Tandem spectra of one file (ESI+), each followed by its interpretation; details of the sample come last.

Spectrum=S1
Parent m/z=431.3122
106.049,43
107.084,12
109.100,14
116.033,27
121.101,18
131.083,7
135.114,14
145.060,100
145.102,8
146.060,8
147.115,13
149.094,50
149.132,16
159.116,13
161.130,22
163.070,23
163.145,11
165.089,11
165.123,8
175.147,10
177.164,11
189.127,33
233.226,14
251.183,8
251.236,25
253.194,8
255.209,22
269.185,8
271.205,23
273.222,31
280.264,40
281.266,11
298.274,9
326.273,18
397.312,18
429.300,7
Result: Likely formula C22H42N2O6 ([M+H]+, ion C22H43N2O6+). Likely class: Carboxylic acids and derivatives. A better scan would help confirm this. Estimated probability 0.89. Retention 5.5 min.
Candidates for C22H42N2O6 [M+H]+, with the chance of each: N-3-hydroxy-13-methyl-hexadecanoyl glycyl-serine, CC(C)CCCCCCCCCCCC(O)CC(=O)NCC(=O)NC(CO)C(=O)O (0.24); CCCCCCCCCCCCCCC(O)CC(=O)NCC(=O)NC(CO)C(=O)O (in silico) (0.04); none of these (0.72)
Peaks: 271.205 C19H27O+; 269.185 C14H25N2O3+; 255.209 C19H27+; 253.194 C19H25+; 251.236 C17H31O+; 251.183 C12H27O5+; 233.226 C17H29+; 175.147 C13H19+; 165.089 C10H13O2+; 163.070 C5H11N2O4+; 161.130 C12H17+; 159.116 C12H15+; 149.094 C10H13O+; 147.115 C11H15+; 145.060 C5H9N2O3+; 135.114 C10H15+; 131.083 C10H11+; 121.101 C9H13+; 116.033 C4H6NO3+; 109.100 C8H13+; 107.084 C8H11+; 106.049 C3H8NO3+

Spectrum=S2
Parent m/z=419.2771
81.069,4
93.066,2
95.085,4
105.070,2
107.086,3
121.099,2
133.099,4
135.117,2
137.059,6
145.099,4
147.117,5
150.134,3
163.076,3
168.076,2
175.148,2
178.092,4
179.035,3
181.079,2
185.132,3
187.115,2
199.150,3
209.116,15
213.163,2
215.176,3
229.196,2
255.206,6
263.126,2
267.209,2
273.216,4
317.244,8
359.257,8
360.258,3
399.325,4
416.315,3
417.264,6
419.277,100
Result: Best ion formula, uncertain: C25H39O5+. Estimated probability 0.55. Retention 5.6 min.
Candidates for C25H38O5 [M+H]+, with the chance of each: CC(=O)OC1CCC2(C)C(CCC3C2CC2(OCCO2)C2(C)C(C(C)=O)CCC32)C1 (0.09); CC(=O)OC1(OC(C)=O)CCC2(C)C(CCC3C2CCC2(C)C(C(C)=O)CCC32)C1 (0.04); none of these (0.87)
Peaks: 419.277 precursor; 359.257 C23H35O3+ loss of C2H4O2; 317.244 C21H33O2+; 267.209 C20H27+; 263.126 C15H19O4+; 255.206 C19H27+; 215.176 C16H23+; 213.163 C16H21+; 209.116 C12H17O3+; 185.132 C14H17+; 145.099 C11H13+; 137.059 C8H9O2+; 133.099 C10H13+; 121.099 C9H13+; 95.085 C7H11+; 81.069 C6H9+

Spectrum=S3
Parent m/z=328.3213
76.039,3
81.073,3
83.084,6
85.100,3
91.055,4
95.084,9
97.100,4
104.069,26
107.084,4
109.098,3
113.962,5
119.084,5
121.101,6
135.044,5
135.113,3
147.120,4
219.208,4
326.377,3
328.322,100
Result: Candidate ion formulas, none certain: C20H42NO2+ (62% of fragment height). The first would be C20H41NO2 as [M+H]+. If C20H42NO2+: assigned ions: 121.101 C9H13+, 119.084 C9H11+, 107.084 C8H11+, 104.069 C4H10NO2+, 97.100 C7H13+, 95.084 C7H11+, 85.100 C6H13+, 83.084 C6H11+, 76.039 C2H6NO2+. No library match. Retention 5.7 min.

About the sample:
Species: Homo sapiens
MS platform: maXis
Method: positive polarity, maXis Q-TOF
Material: homogenized human fecal material
Study: NIST Human Fecal Material Standards Positive Polarity Q-TOF
